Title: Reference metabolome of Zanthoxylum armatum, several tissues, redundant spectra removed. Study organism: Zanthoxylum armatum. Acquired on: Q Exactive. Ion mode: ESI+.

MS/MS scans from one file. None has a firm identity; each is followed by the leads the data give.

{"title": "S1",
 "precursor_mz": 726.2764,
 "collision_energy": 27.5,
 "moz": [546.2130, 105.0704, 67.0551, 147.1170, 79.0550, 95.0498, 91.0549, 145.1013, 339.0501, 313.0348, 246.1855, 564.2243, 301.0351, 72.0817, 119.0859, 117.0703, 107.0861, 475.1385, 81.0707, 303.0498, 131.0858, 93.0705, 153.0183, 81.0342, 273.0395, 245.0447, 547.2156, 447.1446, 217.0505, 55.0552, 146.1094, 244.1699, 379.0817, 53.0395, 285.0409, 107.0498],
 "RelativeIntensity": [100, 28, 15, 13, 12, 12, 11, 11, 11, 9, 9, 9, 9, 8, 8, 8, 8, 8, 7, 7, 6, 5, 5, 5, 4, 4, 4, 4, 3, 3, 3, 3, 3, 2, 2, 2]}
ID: Ion C37H44NO14+, likely [M+H]+ of C37H43NO14; structure open. Confidence 0.81.
Peak assignments: 564.2243 C31H34NO9+; 546.2130 C31H32NO8+; 475.1385 C27H23O8+; 339.0501 C18H11O7+; 313.0348 C16H9O7+; 303.0498 C15H11O7+; 301.0351 C15H9O7+; 273.0395 C14H9O6+; 246.1855 C16H24NO+; 153.0183 C7H5O4+; 147.1170 C11H15+; 145.1013 C11H13+; 131.0858 C10H11+; 119.0859 C9H11+; 117.0703 C9H9+; 107.0861 C8H11+; 105.0704 C8H9+; 95.0498 C6H7O+; 93.0705 C7H9+; 91.0549 C7H7+; 81.0707 C6H9+; 81.0342 C5H5O+; 79.0550 C6H7+; 72.0817 C4H10N+; 67.0551 C5H7+

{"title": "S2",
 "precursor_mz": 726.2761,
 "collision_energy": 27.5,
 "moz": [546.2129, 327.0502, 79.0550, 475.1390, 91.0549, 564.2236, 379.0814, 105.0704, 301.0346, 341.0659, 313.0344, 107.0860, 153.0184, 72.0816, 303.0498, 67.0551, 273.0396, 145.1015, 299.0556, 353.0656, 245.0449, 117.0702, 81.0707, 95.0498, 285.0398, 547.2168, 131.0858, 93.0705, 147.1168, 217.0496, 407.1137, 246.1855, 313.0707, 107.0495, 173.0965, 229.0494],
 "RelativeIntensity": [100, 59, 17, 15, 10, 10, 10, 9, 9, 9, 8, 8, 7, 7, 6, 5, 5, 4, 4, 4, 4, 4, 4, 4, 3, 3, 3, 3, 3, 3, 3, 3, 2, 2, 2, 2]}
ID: Ion C37H44NO14+, likely [M+H]+ of C37H43NO14; structure open. Confidence 0.82.
Peak assignments: 564.2236 C31H34NO9+; 546.2129 C31H32NO8+; 475.1390 C27H23O8+; 379.0814 C21H15O7+; 353.0656 C19H13O7+; 341.0659 C18H13O7+; 327.0502 C17H11O7+; 313.0344 C16H9O7+; 303.0498 C15H11O7+; 301.0346 C15H9O7+; 299.0556 C16H11O6+; 273.0396 C14H9O6+; 153.0184 C7H5O4+; 145.1015 C11H13+; 107.0860 C8H11+; 105.0704 C8H9+; 91.0549 C7H7+; 79.0550 C6H7+; 72.0816 C4H10N+; 67.0551 C5H7+

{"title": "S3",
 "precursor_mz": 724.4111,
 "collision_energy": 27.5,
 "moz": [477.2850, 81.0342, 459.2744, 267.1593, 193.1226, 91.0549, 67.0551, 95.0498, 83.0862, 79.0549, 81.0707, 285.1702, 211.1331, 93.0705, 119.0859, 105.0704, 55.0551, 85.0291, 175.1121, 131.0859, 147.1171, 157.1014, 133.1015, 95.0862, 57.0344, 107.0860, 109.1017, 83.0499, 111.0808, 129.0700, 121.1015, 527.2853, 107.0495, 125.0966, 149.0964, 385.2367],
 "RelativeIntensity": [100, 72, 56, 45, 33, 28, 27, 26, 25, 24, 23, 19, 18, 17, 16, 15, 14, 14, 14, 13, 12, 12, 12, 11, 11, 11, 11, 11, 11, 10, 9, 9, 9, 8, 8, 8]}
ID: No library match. Formula: undetermined. Small ions: 157.1014 C12H13+, 149.0964 C10H13O+, 147.1171 C11H15+, 133.1015 C10H13+, 131.0859 C10H11+, 129.0700 C10H9+, 125.0966 C8H13O+, 121.1015 C9H13+, 119.0859 C9H11+, 111.0808 C7H11O+, 109.1017 C8H13+, 107.0860 C8H11+, 107.0495 C7H7O+, 105.0704 C8H9+, 95.0862 C7H11+, 95.0498 C6H7O+, 93.0705 C7H9+, 91.0549 C7H7+, 85.0291 C4H5O2+, 83.0862 C6H11+, 83.0499 C5H7O+, 81.0342 C5H5O+, 79.0549 C6H7+.

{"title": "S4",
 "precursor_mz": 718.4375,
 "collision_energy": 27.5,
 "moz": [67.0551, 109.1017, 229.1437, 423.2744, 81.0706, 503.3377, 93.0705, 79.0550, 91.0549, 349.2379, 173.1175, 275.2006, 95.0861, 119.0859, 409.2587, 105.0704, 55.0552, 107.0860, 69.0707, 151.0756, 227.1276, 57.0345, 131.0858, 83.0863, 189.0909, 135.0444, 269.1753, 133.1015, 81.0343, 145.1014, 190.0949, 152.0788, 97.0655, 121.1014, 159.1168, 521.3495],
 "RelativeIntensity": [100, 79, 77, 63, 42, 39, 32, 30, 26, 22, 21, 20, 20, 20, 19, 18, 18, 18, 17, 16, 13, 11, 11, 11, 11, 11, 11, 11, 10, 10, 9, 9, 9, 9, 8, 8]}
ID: Ion C36H64NO13+, likely [M+NH4]+ of C36H60O13; structure open. Confidence 0.77.
Peak assignments: 521.3495 C30H49O7+; 423.2744 C24H39O6+; 409.2587 C23H37O6+; 349.2379 C21H33O4+; 275.2006 C18H27O2+; 269.1753 C15H25O4+; 229.1437 C12H21O4+; 227.1276 C12H19O4+; 189.0909 C12H13O2+; 173.1175 C9H17O3+; 159.1168 C12H15+; 151.0756 C9H11O2+; 145.1014 C11H13+; 135.0444 C8H7O2+; 133.1015 C10H13+; 131.0858 C10H11+; 121.1014 C9H13+; 119.0859 C9H11+; 109.1017 C8H13+; 107.0860 C8H11+; 105.0704 C8H9+; 97.0655 C6H9O+; 95.0861 C7H11+; 93.0705 C7H9+; 91.0549 C7H7+; 83.0863 C6H11+; 81.0706 C6H9+; 81.0343 C5H5O+; 79.0550 C6H7+; 69.0707 C5H9+; 67.0551 C5H7+; 57.0345 C3H5O+; 55.0552 C4H7+

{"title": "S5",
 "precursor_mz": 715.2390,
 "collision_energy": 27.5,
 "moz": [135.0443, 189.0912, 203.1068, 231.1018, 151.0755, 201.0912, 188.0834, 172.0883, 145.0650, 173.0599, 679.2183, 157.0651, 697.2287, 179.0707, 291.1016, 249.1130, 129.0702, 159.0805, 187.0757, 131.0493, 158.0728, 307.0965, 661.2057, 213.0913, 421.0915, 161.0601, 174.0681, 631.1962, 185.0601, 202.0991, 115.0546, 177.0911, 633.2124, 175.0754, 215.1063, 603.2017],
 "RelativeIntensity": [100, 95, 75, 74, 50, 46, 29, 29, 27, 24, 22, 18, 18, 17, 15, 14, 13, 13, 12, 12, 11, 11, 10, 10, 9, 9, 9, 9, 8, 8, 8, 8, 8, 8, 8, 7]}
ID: Ion C39H39O13+, likely [M+H]+ of C39H38O13; structure open. Confidence 0.78.
Peak assignments: 697.2287 C39H37O12+ (loss of H2O); 679.2183 C39H35O11+ (loss of 2 H2O); 633.2124 C38H33O9+ (loss of CH6O4); 631.1962 C38H31O9+ (loss of CH8O4); 603.2017 C37H31O8+; 421.0915 C23H17O8+; 307.0965 C19H15O4+; 291.1016 C19H15O3+; 249.1130 C14H17O4+; 231.1018 C14H15O3+; 215.1063 C14H15O2+; 213.0913 C14H13O2+; 203.1068 C13H15O2+; 201.0912 C13H13O2+; 189.0912 C12H13O2+; 188.0834 C12H12O2+•; 187.0757 C12H11O2+; 185.0601 C12H9O2+; 179.0707 C10H11O3+; 177.0911 C11H13O2+; 175.0754 C11H11O2+; 173.0599 C11H9O2+; 172.0883 C12H12O+•; 161.0601 C10H9O2+; 159.0805 C11H11O+; 158.0728 C11H10O+•; 157.0651 C11H9O+; 151.0755 C9H11O2+; 145.0650 C10H9O+; 135.0443 C8H7O2+; 131.0493 C9H7O+; 129.0702 C10H9+; 115.0546 C9H7+

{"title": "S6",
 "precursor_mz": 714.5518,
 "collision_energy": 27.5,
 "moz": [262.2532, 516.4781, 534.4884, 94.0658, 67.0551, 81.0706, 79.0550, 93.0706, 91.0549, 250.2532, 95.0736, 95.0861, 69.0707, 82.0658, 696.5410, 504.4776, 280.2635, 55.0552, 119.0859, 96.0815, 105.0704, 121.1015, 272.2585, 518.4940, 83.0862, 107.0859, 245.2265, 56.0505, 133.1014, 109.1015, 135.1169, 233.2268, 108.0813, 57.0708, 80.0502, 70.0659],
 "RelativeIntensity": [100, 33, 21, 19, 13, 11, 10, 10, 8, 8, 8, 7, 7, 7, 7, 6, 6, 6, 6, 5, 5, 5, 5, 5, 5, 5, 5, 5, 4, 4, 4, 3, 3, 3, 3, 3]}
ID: A weak lead: HexCer 34:2;O3, C40H75NO9, [M+H]+. Confidence 0.61.
Peak assignments: 696.5410 C40H74NO8+ (loss of H2O); 534.4884 C34H64NO3+; 518.4940 C34H64NO2+; 516.4781 C34H62NO2+; 504.4776 C33H62NO2+; 280.2635 C18H34NO+; 272.2585 C16H34NO2+; 262.2532 C18H32N+; 250.2532 C17H32N+; 245.2265 C18H29+; 121.1015 C9H13+; 119.0859 C9H11+; 107.0859 C8H11+; 105.0704 C8H9+; 96.0815 C6H10N+; 95.0861 C7H11+; 94.0658 C6H8N+; 93.0706 C7H9+; 91.0549 C7H7+; 83.0862 C6H11+; 82.0658 C5H8N+; 81.0706 C6H9+; 79.0550 C6H7+; 69.0707 C5H9+; 67.0551 C5H7+; 56.0505 C3H6N+; 55.0552 C4H7+

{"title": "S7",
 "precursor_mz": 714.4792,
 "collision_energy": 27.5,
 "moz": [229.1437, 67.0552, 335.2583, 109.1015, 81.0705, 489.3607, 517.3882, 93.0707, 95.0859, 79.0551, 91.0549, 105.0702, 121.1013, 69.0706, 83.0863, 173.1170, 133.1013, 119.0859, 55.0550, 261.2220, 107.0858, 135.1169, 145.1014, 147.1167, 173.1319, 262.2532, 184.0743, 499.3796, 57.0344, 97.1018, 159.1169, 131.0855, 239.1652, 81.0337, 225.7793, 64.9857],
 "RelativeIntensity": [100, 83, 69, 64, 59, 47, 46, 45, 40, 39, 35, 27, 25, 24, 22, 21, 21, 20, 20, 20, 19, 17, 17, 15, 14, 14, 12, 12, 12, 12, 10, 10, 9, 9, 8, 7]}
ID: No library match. Formula: undetermined. Small ions: 159.1169 C12H15+, 147.1167 C11H15+, 145.1014 C11H13+, 135.1169 C10H15+, 133.1013 C10H13+, 131.0855 C10H11+, 121.1013 C9H13+, 119.0859 C9H11+, 109.1015 C8H13+, 107.0858 C8H11+, 105.0702 C8H9+, 97.1018 C7H13+, 95.0859 C7H11+, 93.0707 C7H9+, 91.0549 C7H7+, 81.0705 C6H9+, 81.0337 C5H5O+, 69.0706 C5H9+.

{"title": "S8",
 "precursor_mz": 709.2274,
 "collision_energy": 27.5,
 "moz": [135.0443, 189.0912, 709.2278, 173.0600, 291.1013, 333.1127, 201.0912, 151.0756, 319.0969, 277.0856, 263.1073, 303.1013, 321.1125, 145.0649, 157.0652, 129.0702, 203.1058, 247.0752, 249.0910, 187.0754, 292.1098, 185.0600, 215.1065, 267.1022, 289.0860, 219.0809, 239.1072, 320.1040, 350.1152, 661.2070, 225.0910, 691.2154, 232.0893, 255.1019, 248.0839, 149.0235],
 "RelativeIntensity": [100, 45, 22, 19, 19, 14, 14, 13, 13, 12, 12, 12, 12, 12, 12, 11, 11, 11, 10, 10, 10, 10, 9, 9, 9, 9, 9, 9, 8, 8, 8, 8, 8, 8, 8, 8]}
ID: Best ion formula, uncertain: C40H37O12+. Confidence 0.66.
Peak assignments: 709.2278 C40H37O12+ (precursor); 661.2070 C39H33O10+ (loss of CH4O2); 333.1127 C21H17O4+; 321.1125 C20H17O4+; 319.0969 C20H15O4+; 303.1013 C20H15O3+; 291.1013 C19H15O3+; 289.0860 C19H13O3+; 267.1022 C17H15O3+; 263.1073 C18H15O2+; 255.1019 C16H15O3+; 249.0910 C17H13O2+; 247.0752 C17H11O2+; 239.1072 C16H15O2+; 225.0910 C15H13O2+; 219.0809 C16H11O+; 215.1065 C14H15O2+; 201.0912 C13H13O2+; 189.0912 C12H13O2+; 187.0754 C12H11O2+; 185.0600 C12H9O2+; 173.0600 C11H9O2+; 157.0652 C11H9O+; 151.0756 C9H11O2+; 149.0235 C8H5O3+; 145.0649 C10H9O+; 135.0443 C8H7O2+; 129.0702 C10H9+

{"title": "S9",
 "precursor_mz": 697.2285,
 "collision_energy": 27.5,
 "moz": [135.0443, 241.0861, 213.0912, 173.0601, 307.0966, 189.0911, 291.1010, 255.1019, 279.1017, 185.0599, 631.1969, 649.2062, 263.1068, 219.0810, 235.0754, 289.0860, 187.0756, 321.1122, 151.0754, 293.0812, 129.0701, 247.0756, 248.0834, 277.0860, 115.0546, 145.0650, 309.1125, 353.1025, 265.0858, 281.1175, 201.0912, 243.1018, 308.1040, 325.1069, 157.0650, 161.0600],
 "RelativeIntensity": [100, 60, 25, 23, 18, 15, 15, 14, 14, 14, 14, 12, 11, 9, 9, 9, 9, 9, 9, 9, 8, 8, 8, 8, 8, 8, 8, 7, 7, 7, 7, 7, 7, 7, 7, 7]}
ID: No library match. Formula candidates: C39H37O12+ (95% of fragment height). The first would be C39H36O12 as [M+H]+. Under C39H37O12+: fragment formulas: 649.2062 C38H33O10+, 631.1969 C38H31O9+, 353.1025 C20H17O6+, 325.1069 C19H17O5+, 321.1122 C20H17O4+, 309.1125 C19H17O4+, 307.0966 C19H15O4+, 293.0812 C18H13O4+, 289.0860 C19H13O3+, 281.1175 C18H17O3+, 279.1017 C18H15O3+, 277.0860 C18H13O3+, 265.0858 C17H13O3+, 263.1068 C18H15O2+, 255.1019 C16H15O3+, 247.0756 C17H11O2+, 243.1018 C15H15O3+, 241.0861 C15H13O3+, 235.0754 C16H11O2+, 219.0810 C16H11O+, 213.0912 C14H13O2+, 201.0912 C13H13O2+, 189.0911 C12H13O2+, 187.0756 C12H11O2+, 185.0599 C12H9O2+, 173.0601 C11H9O2+, 161.0600 C10H9O2+, 157.0650 C11H9O+, 151.0754 C9H11O2+, 145.0650 C10H9O+, 135.0443 C8H7O2+, 129.0701 C10H9+, 115.0546 C9H7+.

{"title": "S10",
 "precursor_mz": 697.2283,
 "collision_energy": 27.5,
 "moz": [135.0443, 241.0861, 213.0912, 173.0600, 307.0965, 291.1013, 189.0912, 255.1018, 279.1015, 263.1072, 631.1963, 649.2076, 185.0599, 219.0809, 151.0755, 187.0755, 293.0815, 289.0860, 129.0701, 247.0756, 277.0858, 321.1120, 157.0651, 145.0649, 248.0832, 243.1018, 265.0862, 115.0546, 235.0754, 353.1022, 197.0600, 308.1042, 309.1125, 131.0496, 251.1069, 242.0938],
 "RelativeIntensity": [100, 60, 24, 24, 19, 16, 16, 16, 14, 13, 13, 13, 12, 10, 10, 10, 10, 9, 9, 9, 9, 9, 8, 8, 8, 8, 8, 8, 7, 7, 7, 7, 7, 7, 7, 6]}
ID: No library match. Formula candidates: C39H37O12+ (100% of fragment height); C25H42N2NaO19+ (100% of fragment height). The first would be C39H36O12 as [M+H]+. Under C39H37O12+: fragment formulas: 649.2076 C38H33O10+, 631.1963 C38H31O9+, 353.1022 C20H17O6+, 321.1120 C20H17O4+, 309.1125 C19H17O4+, 307.0965 C19H15O4+, 293.0815 C18H13O4+, 291.1013 C19H15O3+, 289.0860 C19H13O3+, 279.1015 C18H15O3+, 277.0858 C18H13O3+, 265.0862 C17H13O3+, 263.1072 C18H15O2+, 255.1018 C16H15O3+, 251.1069 C17H15O2+, 247.0756 C17H11O2+, 243.1018 C15H15O3+, 241.0861 C15H13O3+, 235.0754 C16H11O2+, 219.0809 C16H11O+, 213.0912 C14H13O2+, 197.0600 C13H9O2+, 189.0912 C12H13O2+, 187.0755 C12H11O2+, 185.0599 C12H9O2+, 173.0600 C11H9O2+, 157.0651 C11H9O+, 151.0755 C9H11O2+, 145.0649 C10H9O+, 135.0443 C8H7O2+, 131.0496 C9H7O+, 129.0701 C10H9+, 115.0546 C9H7+.

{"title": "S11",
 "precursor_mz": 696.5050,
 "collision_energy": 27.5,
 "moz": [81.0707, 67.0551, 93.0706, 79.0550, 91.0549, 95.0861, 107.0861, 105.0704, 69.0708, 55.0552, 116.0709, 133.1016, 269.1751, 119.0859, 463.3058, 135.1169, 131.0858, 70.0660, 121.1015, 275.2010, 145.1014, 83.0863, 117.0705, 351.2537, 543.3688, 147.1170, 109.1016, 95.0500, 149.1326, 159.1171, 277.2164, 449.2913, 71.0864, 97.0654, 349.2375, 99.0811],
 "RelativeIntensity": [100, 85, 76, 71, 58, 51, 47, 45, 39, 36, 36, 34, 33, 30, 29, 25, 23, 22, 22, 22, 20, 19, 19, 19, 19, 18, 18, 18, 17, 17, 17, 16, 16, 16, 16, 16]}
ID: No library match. Formula: undetermined. Small ions: 159.1171 C12H15+, 149.1326 C11H17+, 147.1170 C11H15+, 145.1014 C11H13+, 135.1169 C10H15+, 133.1016 C10H13+, 131.0858 C10H11+, 121.1015 C9H13+, 119.0859 C9H11+, 117.0705 C9H9+, 116.0709 C5H10NO2+, 109.1016 C8H13+, 107.0861 C8H11+, 105.0704 C8H9+, 99.0811 C6H11O+, 97.0654 C6H9O+, 95.0861 C7H11+, 93.0706 C7H9+, 91.0549 C7H7+, 83.0863 C6H11+, 79.0550 C6H7+.

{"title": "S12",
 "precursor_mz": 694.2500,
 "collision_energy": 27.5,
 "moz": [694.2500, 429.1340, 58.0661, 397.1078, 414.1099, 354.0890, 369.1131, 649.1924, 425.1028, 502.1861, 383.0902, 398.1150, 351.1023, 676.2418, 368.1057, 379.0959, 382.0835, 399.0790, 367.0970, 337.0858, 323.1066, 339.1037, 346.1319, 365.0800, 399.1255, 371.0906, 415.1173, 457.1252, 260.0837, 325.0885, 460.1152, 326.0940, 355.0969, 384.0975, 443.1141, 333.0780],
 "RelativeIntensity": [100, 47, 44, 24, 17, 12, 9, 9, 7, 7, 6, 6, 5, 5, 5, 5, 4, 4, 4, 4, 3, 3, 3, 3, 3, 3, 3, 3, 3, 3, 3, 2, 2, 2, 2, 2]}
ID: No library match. Formula: undetermined. Precursor loses H2O to 676.2418, C2H7N to 649.1924.

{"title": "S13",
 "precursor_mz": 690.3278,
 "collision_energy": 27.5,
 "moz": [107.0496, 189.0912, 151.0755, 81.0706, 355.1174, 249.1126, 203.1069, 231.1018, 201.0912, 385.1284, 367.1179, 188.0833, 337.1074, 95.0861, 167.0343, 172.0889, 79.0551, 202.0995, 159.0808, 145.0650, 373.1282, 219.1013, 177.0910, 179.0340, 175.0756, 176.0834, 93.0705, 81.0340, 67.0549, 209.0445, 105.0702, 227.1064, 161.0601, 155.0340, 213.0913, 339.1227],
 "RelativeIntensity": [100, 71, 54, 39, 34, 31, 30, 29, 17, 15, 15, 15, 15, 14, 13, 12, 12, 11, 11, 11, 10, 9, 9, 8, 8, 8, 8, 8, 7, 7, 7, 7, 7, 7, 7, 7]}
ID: Ion C39H48NO10+, likely [M+NH4]+ of C39H44O10; structure open. Confidence 0.85.
Peak assignments: 385.1284 C21H21O7+; 373.1282 C20H21O7+; 367.1179 C21H19O6+; 355.1174 C20H19O6+; 339.1227 C20H19O5+; 337.1074 C20H17O5+; 249.1126 C14H17O4+; 231.1018 C14H15O3+; 227.1064 C15H15O2+; 219.1013 C13H15O3+; 213.0913 C14H13O2+; 209.0445 C10H9O5+; 203.1069 C13H15O2+; 202.0995 C13H14O2+•; 201.0912 C13H13O2+; 189.0912 C12H13O2+; 188.0833 C12H12O2+•; 179.0340 C9H7O4+; 177.0910 C11H13O2+; 175.0756 C11H11O2+; 172.0889 C12H12O+•; 167.0343 C8H7O4+; 161.0601 C10H9O2+; 159.0808 C11H11O+; 155.0340 C7H7O4+; 151.0755 C9H11O2+; 145.0650 C10H9O+; 107.0496 C7H7O+; 105.0702 C8H9+; 95.0861 C7H11+; 93.0705 C7H9+; 81.0706 C6H9+; 81.0340 C5H5O+; 79.0551 C6H7+; 67.0549 C5H7+

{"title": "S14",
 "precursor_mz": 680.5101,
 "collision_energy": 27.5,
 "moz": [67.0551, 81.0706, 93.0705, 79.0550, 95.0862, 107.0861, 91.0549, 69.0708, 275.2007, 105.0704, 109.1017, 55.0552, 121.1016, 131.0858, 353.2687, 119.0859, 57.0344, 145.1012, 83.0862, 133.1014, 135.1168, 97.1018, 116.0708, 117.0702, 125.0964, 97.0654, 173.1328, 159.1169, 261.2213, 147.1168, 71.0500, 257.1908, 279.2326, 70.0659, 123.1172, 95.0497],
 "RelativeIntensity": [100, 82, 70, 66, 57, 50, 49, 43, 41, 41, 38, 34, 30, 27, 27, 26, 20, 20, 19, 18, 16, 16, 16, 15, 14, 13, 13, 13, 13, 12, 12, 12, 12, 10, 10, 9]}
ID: Best ion formula, uncertain: C39H70NO8+.
Peak assignments: 353.2687 C21H37O4+; 279.2326 C18H31O2+; 275.2007 C18H27O2+; 261.2213 C18H29O+; 257.1908 C18H25O+; 173.1328 C13H17+; 159.1169 C12H15+; 147.1168 C11H15+; 145.1012 C11H13+; 135.1168 C10H15+; 133.1014 C10H13+; 131.0858 C10H11+; 125.0964 C8H13O+; 123.1172 C9H15+; 121.1016 C9H13+; 119.0859 C9H11+; 117.0702 C9H9+; 109.1017 C8H13+; 107.0861 C8H11+; 105.0704 C8H9+; 97.1018 C7H13+; 97.0654 C6H9O+; 95.0862 C7H11+; 95.0497 C6H7O+; 93.0705 C7H9+; 91.0549 C7H7+; 83.0862 C6H11+; 81.0706 C6H9+; 79.0550 C6H7+; 71.0500 C4H7O+; 69.0708 C5H9+; 67.0551 C5H7+; 57.0344 C3H5O+; 55.0552 C4H7+

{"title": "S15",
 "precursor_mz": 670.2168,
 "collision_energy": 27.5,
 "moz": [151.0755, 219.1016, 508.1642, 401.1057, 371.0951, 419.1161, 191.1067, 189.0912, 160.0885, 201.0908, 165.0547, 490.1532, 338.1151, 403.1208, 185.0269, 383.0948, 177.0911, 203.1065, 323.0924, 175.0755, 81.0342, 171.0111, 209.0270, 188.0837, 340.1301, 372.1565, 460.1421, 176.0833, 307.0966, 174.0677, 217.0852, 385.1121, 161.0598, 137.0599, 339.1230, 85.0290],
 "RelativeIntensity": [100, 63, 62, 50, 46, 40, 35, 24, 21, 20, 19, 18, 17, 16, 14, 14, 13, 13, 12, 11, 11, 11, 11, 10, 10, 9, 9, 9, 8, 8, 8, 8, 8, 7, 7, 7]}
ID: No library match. Formula candidates: C24H41NNaO19+ (100% of fragment height). Precursor loses C6H10O5 to 508.1642, C6H12O6 to 490.1532. Small ions: 85.0290 C4H5O2+, 81.0342 C5H5O+.

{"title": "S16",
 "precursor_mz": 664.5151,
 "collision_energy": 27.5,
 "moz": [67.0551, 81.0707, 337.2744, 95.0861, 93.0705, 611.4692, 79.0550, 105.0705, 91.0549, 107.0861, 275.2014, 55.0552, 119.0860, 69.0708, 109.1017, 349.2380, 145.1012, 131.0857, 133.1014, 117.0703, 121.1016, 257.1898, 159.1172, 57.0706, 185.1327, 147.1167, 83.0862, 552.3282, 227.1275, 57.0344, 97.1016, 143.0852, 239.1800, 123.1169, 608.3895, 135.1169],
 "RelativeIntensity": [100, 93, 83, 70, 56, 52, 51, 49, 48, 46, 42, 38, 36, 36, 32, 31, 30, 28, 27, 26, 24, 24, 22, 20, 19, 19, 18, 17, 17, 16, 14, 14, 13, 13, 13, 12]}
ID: Best ion formula, uncertain: C39H70NO7+.
Peak assignments: 611.4692 C39H63O5+ (loss of 2 H2O + NH3); 349.2380 C21H33O4+; 337.2744 C21H37O3+; 275.2014 C18H27O2+; 257.1898 C18H25O+; 239.1800 C18H23+; 227.1275 C12H19O4+; 185.1327 C14H17+; 159.1172 C12H15+; 147.1167 C11H15+; 145.1012 C11H13+; 143.0852 C11H11+; 135.1169 C10H15+; 133.1014 C10H13+; 131.0857 C10H11+; 123.1169 C9H15+; 121.1016 C9H13+; 119.0860 C9H11+; 117.0703 C9H9+; 109.1017 C8H13+; 107.0861 C8H11+; 105.0705 C8H9+; 97.1016 C7H13+; 95.0861 C7H11+; 93.0705 C7H9+; 91.0549 C7H7+; 83.0862 C6H11+; 81.0707 C6H9+; 79.0550 C6H7+; 69.0708 C5H9+; 67.0551 C5H7+; 57.0706 C4H9+; 57.0344 C3H5O+; 55.0552 C4H7+
